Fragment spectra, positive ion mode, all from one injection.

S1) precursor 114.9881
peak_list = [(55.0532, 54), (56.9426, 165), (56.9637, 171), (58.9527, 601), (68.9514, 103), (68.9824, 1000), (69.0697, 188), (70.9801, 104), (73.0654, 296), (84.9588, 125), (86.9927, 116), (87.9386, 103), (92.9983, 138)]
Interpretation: Likely inorganic or metal-containing ion. (p = 0.80). RT = 5.3 min

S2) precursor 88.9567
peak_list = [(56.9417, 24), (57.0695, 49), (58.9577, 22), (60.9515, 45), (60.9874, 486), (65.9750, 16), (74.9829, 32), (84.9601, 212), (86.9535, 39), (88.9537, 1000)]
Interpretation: Likely inorganic or metal-containing ion. (p = 0.80). RT = 5.4 min

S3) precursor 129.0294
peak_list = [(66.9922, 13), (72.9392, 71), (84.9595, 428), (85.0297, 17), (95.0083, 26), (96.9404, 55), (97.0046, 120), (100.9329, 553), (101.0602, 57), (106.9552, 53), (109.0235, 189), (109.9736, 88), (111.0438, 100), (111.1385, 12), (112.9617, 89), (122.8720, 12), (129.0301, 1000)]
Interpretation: Likely inorganic or metal-containing ion. This scan alone may not settle the call. (p = 0.74). RT = 5.4 min

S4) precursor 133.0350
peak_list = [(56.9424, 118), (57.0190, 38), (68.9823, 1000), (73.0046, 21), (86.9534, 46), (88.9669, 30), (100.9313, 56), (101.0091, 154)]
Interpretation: Reads as magnesium adduct ion (MgC3H9O4+). (p = 0.74). RT = 5.5 min

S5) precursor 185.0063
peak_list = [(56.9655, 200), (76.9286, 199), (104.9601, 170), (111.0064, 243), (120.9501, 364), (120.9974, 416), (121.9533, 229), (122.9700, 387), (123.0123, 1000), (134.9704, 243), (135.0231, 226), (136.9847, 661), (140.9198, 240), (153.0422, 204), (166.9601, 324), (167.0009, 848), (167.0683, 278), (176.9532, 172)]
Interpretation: Likely inorganic or metal-containing ion. This scan alone may not settle the call. (p = 0.77). RT = 5.5 min

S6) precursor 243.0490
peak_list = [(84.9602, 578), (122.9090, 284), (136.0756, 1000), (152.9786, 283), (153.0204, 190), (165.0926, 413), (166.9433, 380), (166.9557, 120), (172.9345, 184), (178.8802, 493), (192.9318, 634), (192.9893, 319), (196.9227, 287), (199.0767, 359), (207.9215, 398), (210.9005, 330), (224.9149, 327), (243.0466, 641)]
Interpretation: Likely inorganic or metal-containing ion. (p = 0.65). RT = 5.5 min

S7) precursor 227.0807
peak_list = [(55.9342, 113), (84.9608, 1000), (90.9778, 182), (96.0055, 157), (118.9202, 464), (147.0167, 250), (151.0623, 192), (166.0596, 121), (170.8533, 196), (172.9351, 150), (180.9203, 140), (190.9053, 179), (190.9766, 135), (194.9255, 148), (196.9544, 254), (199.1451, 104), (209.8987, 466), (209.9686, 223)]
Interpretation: Tentative composition C11H12N2NaO2+. This scan alone may not settle the call. Some main peaks are unassigned, so the spectrum may be mixed. RT = 5.5 min

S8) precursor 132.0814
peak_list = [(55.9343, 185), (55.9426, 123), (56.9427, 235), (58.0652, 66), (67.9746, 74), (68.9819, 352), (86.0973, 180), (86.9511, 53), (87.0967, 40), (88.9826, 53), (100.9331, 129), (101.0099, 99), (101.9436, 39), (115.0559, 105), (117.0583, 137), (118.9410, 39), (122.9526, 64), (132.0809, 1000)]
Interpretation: Composition C9H10N+; not identified further. RT = 5.5 min

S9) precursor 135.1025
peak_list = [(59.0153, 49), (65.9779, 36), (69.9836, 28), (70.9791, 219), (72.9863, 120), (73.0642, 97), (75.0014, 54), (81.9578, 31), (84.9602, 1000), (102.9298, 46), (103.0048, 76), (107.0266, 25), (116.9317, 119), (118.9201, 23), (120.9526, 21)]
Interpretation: Tentative composition C6H15O3+. Some main peaks are unassigned, so the spectrum may be mixed. RT = 5.6 min

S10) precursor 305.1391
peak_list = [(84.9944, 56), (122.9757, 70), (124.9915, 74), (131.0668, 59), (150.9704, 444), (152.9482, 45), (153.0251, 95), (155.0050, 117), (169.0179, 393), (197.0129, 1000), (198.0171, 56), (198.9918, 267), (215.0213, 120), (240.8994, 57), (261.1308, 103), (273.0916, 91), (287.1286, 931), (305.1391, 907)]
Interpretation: Tentative composition C17H21O5+. Some main peaks are unassigned, so the spectrum may be mixed. RT = 5.6 min

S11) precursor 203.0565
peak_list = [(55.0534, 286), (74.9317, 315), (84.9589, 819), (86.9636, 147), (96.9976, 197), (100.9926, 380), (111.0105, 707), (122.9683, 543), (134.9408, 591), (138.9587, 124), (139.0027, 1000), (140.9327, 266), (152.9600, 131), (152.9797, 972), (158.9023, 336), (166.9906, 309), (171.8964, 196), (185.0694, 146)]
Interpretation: Tentative composition C8H11O6+. This scan alone may not settle the call. Some main peaks are unassigned, so the spectrum may be mixed. RT = 5.6 min

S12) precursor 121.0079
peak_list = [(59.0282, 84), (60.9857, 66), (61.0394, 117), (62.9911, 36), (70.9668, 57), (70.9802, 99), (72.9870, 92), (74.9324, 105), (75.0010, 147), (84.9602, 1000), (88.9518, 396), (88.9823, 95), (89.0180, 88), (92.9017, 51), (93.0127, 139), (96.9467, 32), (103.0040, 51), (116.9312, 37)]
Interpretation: Likely inorganic or metal-containing ion. This scan alone may not settle the call. (p = 0.78). RT = 5.7 min

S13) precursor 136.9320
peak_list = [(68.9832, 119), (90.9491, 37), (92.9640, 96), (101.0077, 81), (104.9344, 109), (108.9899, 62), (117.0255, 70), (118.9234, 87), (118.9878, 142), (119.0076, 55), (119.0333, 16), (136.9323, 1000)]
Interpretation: Likely inorganic or metal-containing ion. (p = 0.80). RT = 5.7 min

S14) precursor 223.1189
peak_list = [(73.0281, 1000, "C3H5O2+ (C6H14O4 lost)"), (84.9606, 100), (87.0443, 42, "C4H7O2+ (C5H12O4 lost)"), (89.0592, 201, "C4H9O2+ (C5H10O4 lost)"), (107.0702, 64, "C4H11O3+ (C5H8O3 lost)"), (130.8916, 42), (133.0861, 100, "C6H13O3+ (C3H6O3 lost)"), (152.9811, 72), (158.9753, 63), (159.9401, 33), (172.9364, 58), (172.9626, 92), (172.9946, 39), (176.9081, 42), (178.1239, 36), (186.9907, 70), (190.9483, 32), (206.0252, 43)]
Interpretation: C9H19O6+; most likely C9H18O6 as [M+H]+. No structure assigned. This scan alone may not settle the call. (p = 0.73). RT = 5.7 min

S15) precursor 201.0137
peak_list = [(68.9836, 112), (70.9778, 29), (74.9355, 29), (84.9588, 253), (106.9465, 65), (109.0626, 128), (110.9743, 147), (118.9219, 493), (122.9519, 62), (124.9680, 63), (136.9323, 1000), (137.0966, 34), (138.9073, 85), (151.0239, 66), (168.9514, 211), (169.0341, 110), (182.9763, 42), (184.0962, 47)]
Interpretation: Likely inorganic or metal-containing ion. (p = 0.65). RT = 5.8 min

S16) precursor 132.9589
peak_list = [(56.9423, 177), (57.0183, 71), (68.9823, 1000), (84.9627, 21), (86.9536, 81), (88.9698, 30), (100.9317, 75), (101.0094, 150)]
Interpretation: Likely inorganic or metal-containing ion. (p = 0.80). RT = 5.8 min

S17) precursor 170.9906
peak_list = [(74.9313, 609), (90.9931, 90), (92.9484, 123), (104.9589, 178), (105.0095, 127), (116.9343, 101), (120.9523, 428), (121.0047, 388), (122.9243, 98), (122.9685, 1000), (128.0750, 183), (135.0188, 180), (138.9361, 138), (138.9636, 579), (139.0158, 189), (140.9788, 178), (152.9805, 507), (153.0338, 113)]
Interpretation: Likely inorganic or metal-containing ion. (p = 0.80). RT = 5.8 min

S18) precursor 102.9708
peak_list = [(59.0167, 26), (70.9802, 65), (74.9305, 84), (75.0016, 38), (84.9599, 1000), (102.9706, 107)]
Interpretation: Likely inorganic or metal-containing ion. (p = 0.80). RT = 5.9 min

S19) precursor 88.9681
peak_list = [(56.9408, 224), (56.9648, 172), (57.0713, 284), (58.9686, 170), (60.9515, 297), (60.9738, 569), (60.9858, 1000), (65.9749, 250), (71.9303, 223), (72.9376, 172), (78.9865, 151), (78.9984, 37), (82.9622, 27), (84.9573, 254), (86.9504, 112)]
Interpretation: Likely inorganic or metal-containing ion. (p = 0.80). RT = 5.9 min

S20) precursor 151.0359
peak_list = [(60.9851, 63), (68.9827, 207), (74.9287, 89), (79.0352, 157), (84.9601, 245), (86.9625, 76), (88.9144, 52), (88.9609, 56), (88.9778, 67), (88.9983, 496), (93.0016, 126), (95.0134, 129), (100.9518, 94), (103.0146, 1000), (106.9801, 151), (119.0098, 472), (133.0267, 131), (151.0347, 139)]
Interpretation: Tentative formulas, best first: C3H7N2O5+ 0.61. If right, neutral C3H6N2O5, [M+H]+. Under C3H7N2O5+: peaks explained: 119.0098 C2H3N2O4+, 103.0146 C2H3N2O3+. Mass differences fit CH4O to 119.0098. RT = 6.0 min

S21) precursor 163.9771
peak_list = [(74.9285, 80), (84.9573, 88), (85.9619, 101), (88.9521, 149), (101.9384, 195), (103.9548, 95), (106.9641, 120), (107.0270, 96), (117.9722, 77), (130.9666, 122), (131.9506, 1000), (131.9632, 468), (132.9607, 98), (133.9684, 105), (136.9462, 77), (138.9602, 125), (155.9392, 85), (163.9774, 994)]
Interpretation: Likely inorganic or metal-containing ion. (p = 0.80). RT = 6.0 min

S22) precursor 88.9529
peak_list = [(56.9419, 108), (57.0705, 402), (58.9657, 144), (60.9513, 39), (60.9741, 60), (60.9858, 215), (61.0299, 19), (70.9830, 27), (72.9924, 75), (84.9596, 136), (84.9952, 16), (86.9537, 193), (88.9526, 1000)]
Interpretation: Likely inorganic or metal-containing ion. (p = 0.80). RT = 6.2 min

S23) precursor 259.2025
peak_list = [(55.0550, 70, "C4H7+"), (58.0653, 101, "C3H8N+"), (83.0863, 59, "C6H11+ (C7H16N2O3 lost)"), (84.9602, 122), (100.1122, 1000, "C6H14N+ (C7H13NO3 lost)"), (111.0408, 113), (117.1384, 104, "C6H17N2+ (C7H10O3 lost)"), (136.9303, 42), (176.9447, 55), (182.9103, 42), (194.8564, 89), (194.9147, 44), (197.8795, 138), (200.8906, 133), (209.1683, 56), (220.9357, 45), (230.9284, 64), (259.2012, 451, "C13H27N2O3+ precursor")]
Interpretation: C13H27N2O3+; most likely C13H26N2O3 as [M+H]+. No structure assigned. (p = 0.74). RT = 6.2 min.
Structure candidates for C13H26N2O3 [M+H]+, most likely first: CNC(CC(C)C)C(=O)NC(CC(C)C)C(=O)O 0.19; methyl 6-(6-aminohexylamino)-6-oxohexanoate, COC(=O)CCCCC(=O)NCCCCCCN 0.09; CCCCC(NC(=O)C(CC(C)C)NC)C(=O)O 0.07; something else 0.65

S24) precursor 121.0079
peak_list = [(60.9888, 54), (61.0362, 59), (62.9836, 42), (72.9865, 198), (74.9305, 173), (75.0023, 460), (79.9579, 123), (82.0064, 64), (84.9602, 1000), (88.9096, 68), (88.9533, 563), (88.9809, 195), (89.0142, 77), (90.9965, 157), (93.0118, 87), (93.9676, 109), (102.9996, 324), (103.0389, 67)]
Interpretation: Likely inorganic or metal-containing ion. This scan alone may not settle the call. (p = 0.76). RT = 6.2 min

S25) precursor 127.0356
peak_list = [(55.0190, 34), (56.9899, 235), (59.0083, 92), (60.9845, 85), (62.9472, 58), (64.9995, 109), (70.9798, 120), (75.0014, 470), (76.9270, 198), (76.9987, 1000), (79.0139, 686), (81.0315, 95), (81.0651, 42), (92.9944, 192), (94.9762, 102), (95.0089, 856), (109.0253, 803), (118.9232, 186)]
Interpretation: Reads as magnesium adduct ion (MgC3H7N2O2+). (p = 0.71). RT = 6.3 min

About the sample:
Instrument: 6545 Q-TOF LC/MS
Run type: pooled QC
Study: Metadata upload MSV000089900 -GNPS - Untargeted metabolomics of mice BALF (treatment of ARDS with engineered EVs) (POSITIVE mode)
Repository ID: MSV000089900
